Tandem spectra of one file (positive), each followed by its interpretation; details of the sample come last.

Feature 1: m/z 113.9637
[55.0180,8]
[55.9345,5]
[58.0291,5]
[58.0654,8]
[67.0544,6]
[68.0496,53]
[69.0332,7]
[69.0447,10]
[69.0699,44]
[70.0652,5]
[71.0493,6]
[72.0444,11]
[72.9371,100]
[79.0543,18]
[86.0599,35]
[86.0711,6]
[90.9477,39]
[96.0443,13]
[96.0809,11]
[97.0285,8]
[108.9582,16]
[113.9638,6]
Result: Likely iron adduct ion: FeC2H4NO+. (p = 0.97). RT = 151 s

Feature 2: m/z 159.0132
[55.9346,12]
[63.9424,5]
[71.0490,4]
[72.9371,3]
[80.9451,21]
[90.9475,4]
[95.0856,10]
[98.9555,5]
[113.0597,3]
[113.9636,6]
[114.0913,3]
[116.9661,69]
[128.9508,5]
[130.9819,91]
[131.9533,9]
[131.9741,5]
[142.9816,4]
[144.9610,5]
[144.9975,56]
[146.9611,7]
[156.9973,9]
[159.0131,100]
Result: Likely inorganic or metal-containing ion. (p = 0.80). RT = 151 s

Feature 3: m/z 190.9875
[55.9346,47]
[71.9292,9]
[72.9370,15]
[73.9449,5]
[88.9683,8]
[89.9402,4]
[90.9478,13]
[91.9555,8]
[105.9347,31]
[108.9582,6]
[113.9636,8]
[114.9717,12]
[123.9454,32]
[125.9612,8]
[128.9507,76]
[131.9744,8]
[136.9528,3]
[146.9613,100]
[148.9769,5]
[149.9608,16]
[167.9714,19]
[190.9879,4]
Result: Likely inorganic or metal-containing ion. (p = 0.80). RT = 151 s

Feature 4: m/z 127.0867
[53.0388,6] C4H5+ loss of C2H6N2O
[55.0181,4] C3H3O+ loss of C3H8N2
[55.9346,33]
[56.0497,8] C3H6N+ loss of C3H5NO
[57.0337,8] C3H5O+ loss of C3H6N2
[57.0701,9] C4H9+ loss of C2H2N2O
[67.0543,7] C5H7+ loss of CH4N2O
[71.0491,6] C4H7O+ loss of C2H4N2
[79.0540,5]
[81.0336,16] C5H5O+ loss of CH6N2
[81.0526,4]
[81.0698,28]
[82.0651,8] C5H8N+ loss of CH3NO
[84.0446,4]
[84.0807,100] C5H10N+ loss of HNCO
[88.9681,4]
[99.0806,7]
[109.0285,31]
[109.0477,6]
[109.0649,6]
[113.0189,6]
[127.0865,74] C6H11N2O+ (precursor)
Result: C6H11N2O+; most likely C6H10N2O as [M+H]+. No structure assigned. (p = 0.79). RT = 151 s.
Chance of each structure for C6H10N2O [M+H]+: 0.11 C=CC1NC(=O)NC1C (in silico) | 0.07 5,6-dimethyl-3,4-dihydro-1H-pyrimidin-2-one, CC1=C(C)NC(=O)NC1 | 0.05 4-ethyl-5,6-dihydro-1H-pyrimidin-2-one, CCC1=NC(=O)NCC1 | 0.05 3,3a,4,5,6,6a-hexahydro-1H-cyclopenta[d]imidazol-2-one, O=C1NC2CCCC2N1 | 0.72 something else

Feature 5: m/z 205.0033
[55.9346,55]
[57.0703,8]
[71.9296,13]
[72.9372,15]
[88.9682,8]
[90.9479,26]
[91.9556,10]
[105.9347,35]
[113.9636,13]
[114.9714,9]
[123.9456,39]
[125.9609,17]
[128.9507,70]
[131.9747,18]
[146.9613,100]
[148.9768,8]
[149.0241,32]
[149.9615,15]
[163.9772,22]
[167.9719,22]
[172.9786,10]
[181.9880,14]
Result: Likely inorganic or metal-containing ion. (p = 0.80). RT = 152 s

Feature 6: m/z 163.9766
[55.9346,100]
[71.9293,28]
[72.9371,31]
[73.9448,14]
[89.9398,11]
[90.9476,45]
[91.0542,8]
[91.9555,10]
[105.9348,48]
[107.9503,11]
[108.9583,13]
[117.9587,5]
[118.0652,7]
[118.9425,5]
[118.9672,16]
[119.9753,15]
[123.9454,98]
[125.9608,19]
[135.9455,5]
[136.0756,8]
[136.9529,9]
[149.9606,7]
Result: Likely inorganic or metal-containing ion. (p = 0.80). RT = 152 s

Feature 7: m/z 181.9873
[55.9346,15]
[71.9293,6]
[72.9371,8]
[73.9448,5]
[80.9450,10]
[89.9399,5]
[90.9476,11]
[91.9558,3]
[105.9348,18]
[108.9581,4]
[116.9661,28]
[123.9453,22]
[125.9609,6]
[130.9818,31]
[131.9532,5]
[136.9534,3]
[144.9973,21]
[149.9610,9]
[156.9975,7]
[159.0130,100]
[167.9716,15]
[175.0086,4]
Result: Likely inorganic or metal-containing ion. (p = 0.80). RT = 152 s

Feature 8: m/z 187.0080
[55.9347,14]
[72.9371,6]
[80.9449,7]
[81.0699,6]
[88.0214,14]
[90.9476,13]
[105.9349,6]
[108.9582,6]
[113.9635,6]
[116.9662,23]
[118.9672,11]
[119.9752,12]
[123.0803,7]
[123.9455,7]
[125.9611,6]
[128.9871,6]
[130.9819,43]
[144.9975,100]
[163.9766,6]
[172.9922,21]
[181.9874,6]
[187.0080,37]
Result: Likely inorganic or metal-containing ion. A better scan would help confirm this. (p = 0.78). RT = 153 s

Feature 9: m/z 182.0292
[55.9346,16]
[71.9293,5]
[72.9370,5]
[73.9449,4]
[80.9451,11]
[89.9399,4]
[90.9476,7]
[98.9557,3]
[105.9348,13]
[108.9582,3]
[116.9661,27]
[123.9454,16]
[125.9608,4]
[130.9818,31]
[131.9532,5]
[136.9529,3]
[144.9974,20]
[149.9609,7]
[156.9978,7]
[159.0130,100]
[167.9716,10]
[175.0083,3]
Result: Likely inorganic or metal-containing ion. (p = 0.80). RT = 153 s

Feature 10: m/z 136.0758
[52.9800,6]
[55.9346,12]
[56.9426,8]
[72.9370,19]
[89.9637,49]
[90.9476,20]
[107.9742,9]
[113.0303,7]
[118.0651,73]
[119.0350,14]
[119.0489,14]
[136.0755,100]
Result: Composition C8H10NO+; not identified further. RT = 153 s

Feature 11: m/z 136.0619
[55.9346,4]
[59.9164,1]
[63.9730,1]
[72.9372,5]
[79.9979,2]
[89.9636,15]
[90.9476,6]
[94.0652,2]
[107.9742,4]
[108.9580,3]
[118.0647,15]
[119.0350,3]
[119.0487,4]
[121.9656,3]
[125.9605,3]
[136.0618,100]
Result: Composition C5H6N5+; not identified further. RT = 153 s

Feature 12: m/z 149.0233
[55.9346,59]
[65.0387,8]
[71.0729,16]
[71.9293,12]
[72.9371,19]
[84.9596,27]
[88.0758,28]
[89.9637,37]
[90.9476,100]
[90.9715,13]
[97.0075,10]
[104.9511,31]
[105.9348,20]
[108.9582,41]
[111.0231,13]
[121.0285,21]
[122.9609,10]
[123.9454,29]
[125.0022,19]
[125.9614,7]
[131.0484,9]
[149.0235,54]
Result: Ion formula probably C8H5O3+. Much of the strong signal is not assigned to this ion. RT = 154 s

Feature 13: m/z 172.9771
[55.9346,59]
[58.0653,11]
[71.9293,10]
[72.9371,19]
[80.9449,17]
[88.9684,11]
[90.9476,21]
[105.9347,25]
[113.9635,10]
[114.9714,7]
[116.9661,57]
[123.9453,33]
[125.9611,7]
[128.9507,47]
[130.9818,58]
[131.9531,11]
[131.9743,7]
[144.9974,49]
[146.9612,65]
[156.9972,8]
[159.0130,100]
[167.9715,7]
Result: Likely inorganic or metal-containing ion. (p = 0.80). RT = 154 s

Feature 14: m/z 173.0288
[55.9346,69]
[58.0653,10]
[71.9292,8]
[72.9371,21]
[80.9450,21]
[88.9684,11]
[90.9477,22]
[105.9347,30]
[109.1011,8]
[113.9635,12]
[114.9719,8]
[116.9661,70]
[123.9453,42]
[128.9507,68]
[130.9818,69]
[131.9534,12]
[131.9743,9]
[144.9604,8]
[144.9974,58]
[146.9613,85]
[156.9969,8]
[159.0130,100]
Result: Likely inorganic or metal-containing ion. (p = 0.80). RT = 154 s

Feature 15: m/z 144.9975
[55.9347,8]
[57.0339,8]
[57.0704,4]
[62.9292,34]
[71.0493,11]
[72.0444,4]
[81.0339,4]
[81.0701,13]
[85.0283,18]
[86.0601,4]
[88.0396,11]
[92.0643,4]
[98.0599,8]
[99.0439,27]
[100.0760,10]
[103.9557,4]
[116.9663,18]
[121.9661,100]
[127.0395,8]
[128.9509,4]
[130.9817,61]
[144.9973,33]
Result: Likely inorganic or metal-containing ion. (p = 0.80). RT = 154 s

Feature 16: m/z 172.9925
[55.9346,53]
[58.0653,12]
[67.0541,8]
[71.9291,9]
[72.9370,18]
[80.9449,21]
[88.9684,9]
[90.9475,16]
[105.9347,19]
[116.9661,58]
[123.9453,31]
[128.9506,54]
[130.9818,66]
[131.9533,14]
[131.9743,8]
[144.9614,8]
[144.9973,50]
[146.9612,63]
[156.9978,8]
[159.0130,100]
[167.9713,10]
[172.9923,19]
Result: Likely inorganic or metal-containing ion. (p = 0.80). RT = 154 s

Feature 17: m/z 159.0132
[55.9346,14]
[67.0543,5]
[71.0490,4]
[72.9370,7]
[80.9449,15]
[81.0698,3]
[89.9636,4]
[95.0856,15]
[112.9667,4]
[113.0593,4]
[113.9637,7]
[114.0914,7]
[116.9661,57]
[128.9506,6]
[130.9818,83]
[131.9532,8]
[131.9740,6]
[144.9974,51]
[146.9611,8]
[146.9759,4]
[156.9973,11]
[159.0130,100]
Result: Likely inorganic or metal-containing ion. (p = 0.80). RT = 154 s

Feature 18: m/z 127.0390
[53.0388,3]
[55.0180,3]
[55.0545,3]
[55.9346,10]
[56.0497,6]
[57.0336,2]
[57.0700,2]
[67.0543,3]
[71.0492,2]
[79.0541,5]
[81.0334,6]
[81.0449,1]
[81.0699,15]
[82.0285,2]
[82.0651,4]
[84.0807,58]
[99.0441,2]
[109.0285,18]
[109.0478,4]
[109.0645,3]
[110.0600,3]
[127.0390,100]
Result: Mass differences fit H2O to 109.0285, CH2O2 to 81.0334. Low-mass fragments fit 109.0285 C6H5O2+, 81.0334 C5H5O+, 79.0541 C6H7+, 67.0543 C5H7+, 53.0388 C4H5+. RT = 155 s

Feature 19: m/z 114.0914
[53.0021,1] C3HO+ loss of C3H11N
[55.9346,2]
[58.0291,2] C2H4NO+ loss of C4H8
[58.0654,2] C3H8N+ loss of C3H4O
[68.0495,13] C4H6N+ loss of C2H6O
[69.0334,4] C4H5O+ loss of C2H7N
[69.0699,18] C5H9+ loss of CH3NO
[72.0444,5] C3H6NO+ loss of C3H6
[72.9371,28]
[79.0541,6] C6H7+ loss of H2O + NH3
[82.0287,2]
[86.0599,14] C4H8NO+ loss of C2H4
[86.0710,4]
[86.9331,1]
[90.9478,11]
[96.0442,6]
[96.0807,6] C6H10N+ loss of H2O
[97.0285,3]
[97.0643,2] C6H9O+ loss of NH3
[108.9585,4]
[114.0913,100] C6H12NO+ (precursor)
Result: C6H12NO+; most likely C6H11NO as [M+H]+. No structure assigned. (p = 0.72). RT = 155 s.
Chance of each structure for C6H11NO [M+H]+: 0.42 Caprolactam, OC1=NCCCCC1 | 0.03 cyclopentanecarboxamide, NC(=O)C1CCCC1 | 0.03 2-hydroxyhexanenitrile, CCCCC(O)C#N | 0.52 something else

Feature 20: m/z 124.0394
[64.9273,5]
[80.0493,3] C5H6N+ loss of CO2
[89.0597,5]
[96.0443,38] C5H6NO+ loss of CO
[96.0810,2]
[97.0076,6]
[112.0392,13]
[124.0393,100] C6H6NO2+ (precursor)
Result: C6H6NO2+; most likely C6H5NO2 as [M+H]+. No structure assigned. (p = 0.77). RT = 155 s

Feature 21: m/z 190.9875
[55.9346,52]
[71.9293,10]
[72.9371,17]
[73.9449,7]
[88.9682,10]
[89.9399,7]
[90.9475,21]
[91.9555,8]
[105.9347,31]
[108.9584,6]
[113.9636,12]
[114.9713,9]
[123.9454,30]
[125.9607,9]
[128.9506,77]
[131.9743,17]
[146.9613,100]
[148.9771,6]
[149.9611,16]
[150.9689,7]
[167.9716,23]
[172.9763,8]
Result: Likely inorganic or metal-containing ion. (p = 0.80). RT = 155 s

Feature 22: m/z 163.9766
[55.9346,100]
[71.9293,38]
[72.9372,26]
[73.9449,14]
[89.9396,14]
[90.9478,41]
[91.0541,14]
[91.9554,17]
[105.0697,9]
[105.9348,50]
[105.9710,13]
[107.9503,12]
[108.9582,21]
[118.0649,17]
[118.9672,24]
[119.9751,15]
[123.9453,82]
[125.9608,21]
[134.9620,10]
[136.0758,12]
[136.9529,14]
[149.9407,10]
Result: Likely inorganic or metal-containing ion. (p = 0.80). RT = 156 s

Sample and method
Instrument: Q Exactive
Run type: blank
Study: BAAT knockout mouse metabolome
